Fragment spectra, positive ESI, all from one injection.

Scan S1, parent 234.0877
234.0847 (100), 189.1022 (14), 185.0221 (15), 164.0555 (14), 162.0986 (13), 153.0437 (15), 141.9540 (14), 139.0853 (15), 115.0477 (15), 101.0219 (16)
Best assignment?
Tentative composition C9H13N3NaO3+. Another ion of the same compound would help confirm this. Some main peaks are unassigned, so the spectrum may be mixed. tR 0.4 min.

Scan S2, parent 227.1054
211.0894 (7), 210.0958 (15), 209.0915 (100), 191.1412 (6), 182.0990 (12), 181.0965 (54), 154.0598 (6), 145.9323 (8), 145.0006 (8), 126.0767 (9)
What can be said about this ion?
[M+H]+ of C10H14N2O4; a weak lead is Cyclo(Pro-Glu), O=C(O)CCC1NC(=O)C2CCCN2C1=O or something close to it. This scan alone may not settle the call. tR 0.8 min.
Chance of each structure for C10H14N2O4 [M+H]+: 56% Cyclo(Pro-Glu), O=C(O)CCC1NC(=O)C2CCCN2C1=O; 3% PyroGlu-Pro, O=C1CCC(C(=O)N2CCCC2C(=O)O)N1; 41% none of these
Peak formulas, by exact mass: 209.0915 C10H13N2O3+ loss of H2O; 181.0965 C9H13N2O2+ loss of CH2O2

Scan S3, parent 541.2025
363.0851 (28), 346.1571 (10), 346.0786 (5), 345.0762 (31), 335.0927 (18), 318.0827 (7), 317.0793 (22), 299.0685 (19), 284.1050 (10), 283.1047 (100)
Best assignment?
Tentative formulas, best first: C28H33N2O7S+ (95% of fragment height); C24H33N2O12+ (95% of fragment height). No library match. tR 2.0 min.

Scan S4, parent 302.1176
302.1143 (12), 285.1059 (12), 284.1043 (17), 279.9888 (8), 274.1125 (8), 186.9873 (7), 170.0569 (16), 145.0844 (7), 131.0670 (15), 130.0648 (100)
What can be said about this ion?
Precursor loses H2O to 284.1043. Tentative formulas, best first: C12H20N3O4S+ (58% of fragment height). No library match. tR 2.6 min.

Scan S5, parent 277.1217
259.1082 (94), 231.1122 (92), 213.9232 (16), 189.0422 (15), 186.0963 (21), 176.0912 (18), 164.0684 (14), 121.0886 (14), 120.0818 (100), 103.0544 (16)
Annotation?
Tentative composition C14H17N2O4+. tR 2.8 min.
Peak formulas, by exact mass: 259.1082 C14H15N2O3+ loss of H2O; 231.1122 C13H15N2O2+ loss of CH2O2; 164.0684 C9H10NO2+ loss of C5H7NO2; 120.0818 C8H10N+ loss of C6H7NO4; 103.0544 C8H7+ loss of C6H10N2O4

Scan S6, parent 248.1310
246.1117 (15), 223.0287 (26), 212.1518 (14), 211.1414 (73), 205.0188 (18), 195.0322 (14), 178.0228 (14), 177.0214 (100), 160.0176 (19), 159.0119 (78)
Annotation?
Precursor loses HCl to 212.1518. No formula scored well. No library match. tR 3.2 min.

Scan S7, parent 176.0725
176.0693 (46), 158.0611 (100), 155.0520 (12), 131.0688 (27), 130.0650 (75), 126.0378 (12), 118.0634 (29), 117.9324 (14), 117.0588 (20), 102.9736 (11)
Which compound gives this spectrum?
Ion C10H10NO2+, likely [M+H]+ of C10H9NO2; structure open. tR 3.5 min.
Peak formulas, by exact mass: 176.0693 C10H10NO2+ (precursor); 158.0611 C10H8NO+ loss of H2O; 130.0650 C9H8N+ loss of CH2O2; 118.0634 C8H8N+ loss of C2H2O2

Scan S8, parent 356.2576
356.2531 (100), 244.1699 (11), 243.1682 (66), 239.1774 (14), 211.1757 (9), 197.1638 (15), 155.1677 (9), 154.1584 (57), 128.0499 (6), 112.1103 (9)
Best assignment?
Small ions: 154.1584 C10H20N+, 112.1103 C7H14N+. No formula scored well. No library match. tR 4.4 min.

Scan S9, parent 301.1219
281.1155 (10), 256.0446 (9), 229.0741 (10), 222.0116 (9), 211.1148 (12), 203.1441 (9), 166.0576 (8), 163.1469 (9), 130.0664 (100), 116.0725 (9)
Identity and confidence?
Precursor loses HF to 281.1155. No formula scored well. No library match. tR 4.6 min.

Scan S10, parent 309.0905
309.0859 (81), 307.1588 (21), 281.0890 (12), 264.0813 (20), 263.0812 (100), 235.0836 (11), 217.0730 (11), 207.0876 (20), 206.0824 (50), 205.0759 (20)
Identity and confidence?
Tentative composition C17H13N2O4+. tR 5.2 min.

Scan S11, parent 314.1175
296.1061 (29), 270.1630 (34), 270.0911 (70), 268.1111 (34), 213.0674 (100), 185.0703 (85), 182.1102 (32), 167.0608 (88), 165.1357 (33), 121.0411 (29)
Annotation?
Precursor loses H2O to 296.1061, CH2O2 to 268.1111. Tentative formulas, best first: C14H21NO5P+ (57% of fragment height); C13H20N3O4S+ (61% of fragment height). Top candidate: [M+H]+ of C14H20NO5P. If C14H21NO5P+: fragments: 296.1061 C14H19NO4P+, 270.0911 C12H17NO4P+, 268.1111 C13H19NO3P+, 213.0674 C10H14O3P+. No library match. tR 5.9 min.

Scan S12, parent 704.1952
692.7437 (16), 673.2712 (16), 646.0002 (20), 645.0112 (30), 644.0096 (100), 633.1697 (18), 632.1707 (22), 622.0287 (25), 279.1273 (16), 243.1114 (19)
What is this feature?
No formula scored well. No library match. tR 6.8 min.

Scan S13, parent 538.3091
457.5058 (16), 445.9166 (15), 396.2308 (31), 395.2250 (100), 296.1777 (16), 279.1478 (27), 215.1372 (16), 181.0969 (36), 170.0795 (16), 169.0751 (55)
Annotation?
No formula scored well. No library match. tR 6.9 min.

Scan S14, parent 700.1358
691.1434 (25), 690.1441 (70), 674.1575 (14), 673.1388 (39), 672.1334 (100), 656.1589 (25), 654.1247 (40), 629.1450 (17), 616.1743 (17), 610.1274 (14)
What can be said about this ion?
Precursor loses CO to 672.1334, CH2O2 to 654.1247. No formula scored well. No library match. tR 7.7 min.

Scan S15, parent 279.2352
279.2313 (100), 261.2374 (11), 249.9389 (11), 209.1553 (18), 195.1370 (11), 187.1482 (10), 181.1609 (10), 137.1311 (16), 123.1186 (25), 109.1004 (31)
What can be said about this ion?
Tentative composition C18H31O2+. tR 11.2 min.

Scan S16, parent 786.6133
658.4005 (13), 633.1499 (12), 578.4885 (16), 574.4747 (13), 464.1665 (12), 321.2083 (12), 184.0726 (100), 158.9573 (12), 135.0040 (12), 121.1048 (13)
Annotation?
Tentative composition C44H85NO8P+. This scan alone may not settle the call. tR 11.5 min.

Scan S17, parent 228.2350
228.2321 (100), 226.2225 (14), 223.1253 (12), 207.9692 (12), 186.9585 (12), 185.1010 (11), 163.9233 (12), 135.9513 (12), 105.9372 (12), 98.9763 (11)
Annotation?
Tentative composition C14H30NO+. This scan alone may not settle the call. Some main peaks are unassigned, so the spectrum may be mixed. tR 11.8 min.

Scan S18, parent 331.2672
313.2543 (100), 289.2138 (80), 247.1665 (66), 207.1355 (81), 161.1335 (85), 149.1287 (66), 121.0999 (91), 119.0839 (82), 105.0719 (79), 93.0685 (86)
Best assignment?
Tentative composition C22H35O2+. tR 12.0 min.

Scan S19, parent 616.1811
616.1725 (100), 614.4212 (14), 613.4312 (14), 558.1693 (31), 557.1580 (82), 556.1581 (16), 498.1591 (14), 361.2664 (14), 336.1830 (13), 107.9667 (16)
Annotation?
Precursor loses C2H4O2 to 556.1581. No formula scored well. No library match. tR 12.5 min.

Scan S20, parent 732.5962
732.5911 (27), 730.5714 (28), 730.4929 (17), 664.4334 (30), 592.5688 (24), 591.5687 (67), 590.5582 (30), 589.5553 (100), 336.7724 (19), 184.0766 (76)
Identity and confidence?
Tentative composition C41H83NO7P+. This scan alone may not settle the call. tR 13.0 min.

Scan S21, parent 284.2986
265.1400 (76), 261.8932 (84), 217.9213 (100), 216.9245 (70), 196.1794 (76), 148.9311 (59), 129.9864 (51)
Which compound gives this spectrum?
Tentative composition C18H38NO+. This scan alone may not settle the call. tR 13.5 min.

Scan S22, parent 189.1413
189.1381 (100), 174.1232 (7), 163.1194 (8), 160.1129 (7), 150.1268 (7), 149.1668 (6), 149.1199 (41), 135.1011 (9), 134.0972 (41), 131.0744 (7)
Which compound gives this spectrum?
Ion formula C12H17N2+; adduct and structure open. This scan alone may not settle the call. tR 14.0 min.
Peak formulas, by exact mass: 189.1381 C12H17N2+ (precursor); 160.1129 C11H14N+ loss of CH3N; 150.1268 C10H16N+ loss of C2HN; 134.0972 C9H12N+ loss of C3H5N

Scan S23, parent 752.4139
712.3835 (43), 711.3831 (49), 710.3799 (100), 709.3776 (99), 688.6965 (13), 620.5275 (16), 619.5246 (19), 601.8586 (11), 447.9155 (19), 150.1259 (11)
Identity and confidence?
Tentative formulas, best first: C47H62NO3S2+ (67% of fragment height). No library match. tR 14.4 min.

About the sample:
Organism: Streptococcus vestibularis
Mass spectrometer: maXis
Preparation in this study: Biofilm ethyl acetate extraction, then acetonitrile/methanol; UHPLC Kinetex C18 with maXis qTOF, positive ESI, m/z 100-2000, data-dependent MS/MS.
Material: biofilm extract
Data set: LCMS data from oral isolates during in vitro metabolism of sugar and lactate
